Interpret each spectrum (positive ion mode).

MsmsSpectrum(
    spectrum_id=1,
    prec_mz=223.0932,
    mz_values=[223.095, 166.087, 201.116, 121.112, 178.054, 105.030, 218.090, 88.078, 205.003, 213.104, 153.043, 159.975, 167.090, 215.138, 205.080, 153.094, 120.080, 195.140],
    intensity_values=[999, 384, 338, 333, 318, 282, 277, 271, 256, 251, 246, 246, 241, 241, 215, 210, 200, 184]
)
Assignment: Small ions: 120.080 C8H10N+. No confident formula. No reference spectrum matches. It comes off at 1.1 min.

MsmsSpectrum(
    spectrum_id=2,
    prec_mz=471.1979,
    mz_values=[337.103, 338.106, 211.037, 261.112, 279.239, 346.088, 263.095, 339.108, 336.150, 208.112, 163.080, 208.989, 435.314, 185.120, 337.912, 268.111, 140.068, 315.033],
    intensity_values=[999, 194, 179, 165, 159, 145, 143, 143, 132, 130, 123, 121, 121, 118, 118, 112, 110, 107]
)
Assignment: Tentative composition C24H32NaO8+. A better scan would help confirm this. It comes off at 1.1 min.

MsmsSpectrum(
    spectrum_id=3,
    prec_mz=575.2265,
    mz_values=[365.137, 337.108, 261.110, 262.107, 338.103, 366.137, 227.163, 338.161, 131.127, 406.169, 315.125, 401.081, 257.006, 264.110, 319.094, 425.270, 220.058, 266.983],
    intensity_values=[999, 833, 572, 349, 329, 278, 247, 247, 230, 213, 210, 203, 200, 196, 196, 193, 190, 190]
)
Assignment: Tentative composition C31H36NaO9+. A better scan would help confirm this. It comes off at 1.1 min.
Peak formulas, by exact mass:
227.163 = C13H23O3+
264.110 = C16H17NaO2+•
337.108 = C20H17O5+
338.161 = C23H23NaO+•
365.137 = C22H21O5+
401.081 = C18H18NaO9+

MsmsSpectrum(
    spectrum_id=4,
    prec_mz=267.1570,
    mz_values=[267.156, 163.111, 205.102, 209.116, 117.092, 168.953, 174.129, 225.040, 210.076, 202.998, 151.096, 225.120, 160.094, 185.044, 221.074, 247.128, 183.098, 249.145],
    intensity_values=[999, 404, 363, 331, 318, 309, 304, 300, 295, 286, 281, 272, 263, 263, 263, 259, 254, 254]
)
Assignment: Tentative composition C13H24NaO4+. Much of the strong signal is not assigned to this ion. It comes off at 1.1 min.

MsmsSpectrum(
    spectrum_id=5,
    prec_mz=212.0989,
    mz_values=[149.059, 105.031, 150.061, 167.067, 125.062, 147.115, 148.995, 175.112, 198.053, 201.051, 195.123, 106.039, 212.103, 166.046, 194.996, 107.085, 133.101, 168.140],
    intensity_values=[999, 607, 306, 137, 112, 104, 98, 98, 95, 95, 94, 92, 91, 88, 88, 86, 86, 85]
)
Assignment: Small ions: 133.101 C10H13+. No confident formula. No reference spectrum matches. It comes off at 1.2 min.

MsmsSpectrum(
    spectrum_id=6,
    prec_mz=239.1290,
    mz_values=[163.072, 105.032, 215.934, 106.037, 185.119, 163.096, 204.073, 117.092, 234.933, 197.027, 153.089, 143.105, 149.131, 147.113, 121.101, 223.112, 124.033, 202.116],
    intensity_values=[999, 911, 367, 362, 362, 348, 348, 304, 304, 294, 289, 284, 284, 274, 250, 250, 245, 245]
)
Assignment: Tentative composition C13H19O4+. A better scan would help confirm this. Much of the strong signal is not assigned to this ion. It comes off at 1.2 min.

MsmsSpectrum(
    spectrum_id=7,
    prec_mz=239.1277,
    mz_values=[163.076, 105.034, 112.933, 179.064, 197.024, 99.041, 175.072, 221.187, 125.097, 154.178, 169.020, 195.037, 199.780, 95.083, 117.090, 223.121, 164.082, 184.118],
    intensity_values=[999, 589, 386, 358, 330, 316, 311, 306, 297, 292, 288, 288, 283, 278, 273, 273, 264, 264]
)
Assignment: Tentative composition C13H19O4+. Much of the strong signal is not assigned to this ion. It comes off at 1.3 min.

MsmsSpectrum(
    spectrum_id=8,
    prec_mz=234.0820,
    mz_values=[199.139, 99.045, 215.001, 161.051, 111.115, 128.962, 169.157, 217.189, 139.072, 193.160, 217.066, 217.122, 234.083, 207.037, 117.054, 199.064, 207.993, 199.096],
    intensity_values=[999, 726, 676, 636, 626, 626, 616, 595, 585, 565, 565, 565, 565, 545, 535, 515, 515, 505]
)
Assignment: Small ions: 117.054 C5H9O3+. No confident formula. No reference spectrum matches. It comes off at 1.3 min.

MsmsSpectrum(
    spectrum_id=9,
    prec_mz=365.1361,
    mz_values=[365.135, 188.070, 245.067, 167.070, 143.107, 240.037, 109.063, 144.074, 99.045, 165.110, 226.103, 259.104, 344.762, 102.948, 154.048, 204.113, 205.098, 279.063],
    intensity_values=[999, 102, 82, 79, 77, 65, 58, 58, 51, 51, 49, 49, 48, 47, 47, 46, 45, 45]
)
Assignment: Tentative composition C20H22NaO5+. Another ion of the same compound would help confirm this. It comes off at 1.3 min.

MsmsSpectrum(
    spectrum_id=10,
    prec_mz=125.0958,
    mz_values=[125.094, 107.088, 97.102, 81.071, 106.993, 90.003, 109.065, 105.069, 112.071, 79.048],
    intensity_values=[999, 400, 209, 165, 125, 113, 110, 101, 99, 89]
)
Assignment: Tentative composition C8H13O+. A better scan would help confirm this. It comes off at 1.3 min.

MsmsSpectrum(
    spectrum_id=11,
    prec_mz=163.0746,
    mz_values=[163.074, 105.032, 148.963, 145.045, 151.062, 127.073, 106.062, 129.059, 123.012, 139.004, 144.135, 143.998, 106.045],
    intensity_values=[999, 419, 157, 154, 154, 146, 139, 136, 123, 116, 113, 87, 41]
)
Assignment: Tentative composition C10H11O2+. A better scan would help confirm this. Much of the strong signal is not assigned to this ion. It comes off at 1.4 min.

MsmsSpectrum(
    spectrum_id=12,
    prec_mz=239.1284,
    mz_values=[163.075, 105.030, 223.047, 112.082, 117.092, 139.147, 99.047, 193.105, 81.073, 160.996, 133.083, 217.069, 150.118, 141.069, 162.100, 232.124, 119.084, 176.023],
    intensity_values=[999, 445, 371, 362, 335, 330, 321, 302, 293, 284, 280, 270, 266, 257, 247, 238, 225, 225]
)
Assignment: Tentative composition C13H19O4+. Much of the strong signal is not assigned to this ion. It comes off at 1.4 min.

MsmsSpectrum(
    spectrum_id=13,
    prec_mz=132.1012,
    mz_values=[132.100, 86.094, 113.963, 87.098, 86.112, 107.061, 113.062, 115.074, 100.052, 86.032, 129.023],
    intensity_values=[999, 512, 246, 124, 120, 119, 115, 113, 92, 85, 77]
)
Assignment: Tentative composition C6H14NO2+. A better scan would help confirm this. It comes off at 1.5 min.

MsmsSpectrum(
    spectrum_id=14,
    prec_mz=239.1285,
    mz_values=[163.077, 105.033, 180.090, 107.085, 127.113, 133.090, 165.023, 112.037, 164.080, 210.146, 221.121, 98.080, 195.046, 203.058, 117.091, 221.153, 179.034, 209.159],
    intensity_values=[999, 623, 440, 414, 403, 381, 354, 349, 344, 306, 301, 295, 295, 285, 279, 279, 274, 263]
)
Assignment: Tentative composition C13H19O4+. Much of the strong signal is not assigned to this ion. It comes off at 1.5 min.

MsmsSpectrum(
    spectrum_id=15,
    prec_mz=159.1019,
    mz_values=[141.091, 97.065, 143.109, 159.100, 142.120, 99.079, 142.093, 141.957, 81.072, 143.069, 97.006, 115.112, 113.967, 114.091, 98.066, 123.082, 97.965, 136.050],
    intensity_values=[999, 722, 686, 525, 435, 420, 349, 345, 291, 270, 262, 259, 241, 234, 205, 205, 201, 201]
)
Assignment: Ion formula C8H15O3+; adduct and structure open. Much of the strong signal is not assigned to this ion. It comes off at 1.5 min.

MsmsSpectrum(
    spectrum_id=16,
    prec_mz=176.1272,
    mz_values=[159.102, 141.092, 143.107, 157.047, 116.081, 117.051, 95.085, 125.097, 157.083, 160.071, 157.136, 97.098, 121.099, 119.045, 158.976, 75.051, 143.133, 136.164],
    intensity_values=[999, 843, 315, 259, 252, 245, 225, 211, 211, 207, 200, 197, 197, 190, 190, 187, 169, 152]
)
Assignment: Ion formula C8H18NO3+; adduct and structure open. A better scan would help confirm this. It comes off at 1.5 min.

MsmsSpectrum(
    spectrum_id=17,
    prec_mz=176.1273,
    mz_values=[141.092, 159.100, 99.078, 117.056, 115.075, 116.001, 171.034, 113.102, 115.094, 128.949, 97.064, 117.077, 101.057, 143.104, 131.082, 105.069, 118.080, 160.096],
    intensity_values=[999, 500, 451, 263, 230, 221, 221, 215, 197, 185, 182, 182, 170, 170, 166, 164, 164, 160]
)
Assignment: Ion formula C8H18NO3+; adduct and structure open. A better scan would help confirm this. It comes off at 1.6 min.

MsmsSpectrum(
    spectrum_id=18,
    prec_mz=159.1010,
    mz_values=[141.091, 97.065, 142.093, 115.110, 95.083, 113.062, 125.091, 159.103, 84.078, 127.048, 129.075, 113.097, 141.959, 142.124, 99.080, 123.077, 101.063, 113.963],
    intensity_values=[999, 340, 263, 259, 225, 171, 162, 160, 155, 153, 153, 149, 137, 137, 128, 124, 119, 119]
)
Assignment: Ion formula C8H15O3+; adduct and structure open. A better scan would help confirm this. It comes off at 1.6 min.

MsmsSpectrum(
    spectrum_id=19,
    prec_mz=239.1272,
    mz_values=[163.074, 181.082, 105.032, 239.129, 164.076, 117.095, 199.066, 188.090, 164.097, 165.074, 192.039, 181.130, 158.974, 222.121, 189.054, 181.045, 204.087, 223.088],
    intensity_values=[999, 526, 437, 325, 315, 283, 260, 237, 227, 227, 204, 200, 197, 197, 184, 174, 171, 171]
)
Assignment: Ion formula C13H19O4+; adduct and structure open. A better scan would help confirm this. Much of the strong signal is not assigned to this ion. It comes off at 1.7 min.

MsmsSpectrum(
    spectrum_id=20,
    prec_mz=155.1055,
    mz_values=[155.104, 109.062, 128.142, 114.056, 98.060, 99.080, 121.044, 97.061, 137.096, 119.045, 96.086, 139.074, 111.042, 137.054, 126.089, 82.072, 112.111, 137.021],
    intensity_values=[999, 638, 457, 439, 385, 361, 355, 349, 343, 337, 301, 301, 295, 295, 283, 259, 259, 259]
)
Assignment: Precursor loses C2H6O to 109.062. Small ions: 137.096 C9H13O+, 99.080 C6H11O+, 98.060 C5H8NO+. No confident formula. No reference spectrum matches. It comes off at 1.7 min.

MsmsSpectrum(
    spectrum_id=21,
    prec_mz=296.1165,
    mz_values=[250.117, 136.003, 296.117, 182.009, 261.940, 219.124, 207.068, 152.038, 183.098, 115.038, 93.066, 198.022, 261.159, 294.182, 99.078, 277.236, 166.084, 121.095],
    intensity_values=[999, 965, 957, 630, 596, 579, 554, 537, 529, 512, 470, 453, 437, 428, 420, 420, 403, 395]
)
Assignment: Small ions: 115.038 C5H7O3+. No confident formula. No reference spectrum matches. It comes off at 1.7 min.

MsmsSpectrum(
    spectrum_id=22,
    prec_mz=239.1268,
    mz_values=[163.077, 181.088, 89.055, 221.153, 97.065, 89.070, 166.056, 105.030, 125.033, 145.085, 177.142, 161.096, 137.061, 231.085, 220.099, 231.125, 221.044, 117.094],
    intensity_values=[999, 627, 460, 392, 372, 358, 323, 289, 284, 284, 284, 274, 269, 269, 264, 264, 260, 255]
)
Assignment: Tentative composition C13H19O4+. A better scan would help confirm this. Much of the strong signal is not assigned to this ion. It comes off at 1.7 min.

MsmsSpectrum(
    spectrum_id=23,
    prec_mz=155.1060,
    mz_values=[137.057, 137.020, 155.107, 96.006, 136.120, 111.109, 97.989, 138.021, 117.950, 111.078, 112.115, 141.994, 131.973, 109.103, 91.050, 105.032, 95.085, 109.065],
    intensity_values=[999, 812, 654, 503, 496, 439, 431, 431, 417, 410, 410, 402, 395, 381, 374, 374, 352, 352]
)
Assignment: Ion formula C9H15O2+; adduct and structure open. A better scan would help confirm this. Much of the strong signal is not assigned to this ion. It comes off at 1.7 min.

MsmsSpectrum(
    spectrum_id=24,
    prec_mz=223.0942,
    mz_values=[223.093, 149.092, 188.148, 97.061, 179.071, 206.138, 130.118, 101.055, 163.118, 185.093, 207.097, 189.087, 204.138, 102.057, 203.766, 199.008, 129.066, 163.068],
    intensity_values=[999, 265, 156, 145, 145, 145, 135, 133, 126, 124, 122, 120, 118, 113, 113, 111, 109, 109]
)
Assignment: Tentative composition C10H16NaO4+. Much of the strong signal is not assigned to this ion. It comes off at 1.7 min.

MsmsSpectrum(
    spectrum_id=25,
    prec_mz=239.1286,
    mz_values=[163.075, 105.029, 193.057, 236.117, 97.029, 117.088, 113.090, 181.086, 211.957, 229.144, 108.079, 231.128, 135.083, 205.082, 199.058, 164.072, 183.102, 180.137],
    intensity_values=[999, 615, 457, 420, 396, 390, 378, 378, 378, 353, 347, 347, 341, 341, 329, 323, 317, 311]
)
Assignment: Tentative composition C13H19O4+. A better scan would help confirm this. Much of the strong signal is not assigned to this ion. It comes off at 1.7 min.

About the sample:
Organism: Homo sapiens
Acquired on: maXis
Preparation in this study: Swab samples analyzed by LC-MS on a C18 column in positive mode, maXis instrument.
Sample: material: swab, mouth; method: C18 column, positive mode, maXis
Project: Surferbiome London
Keywords: surferbiome, american gut
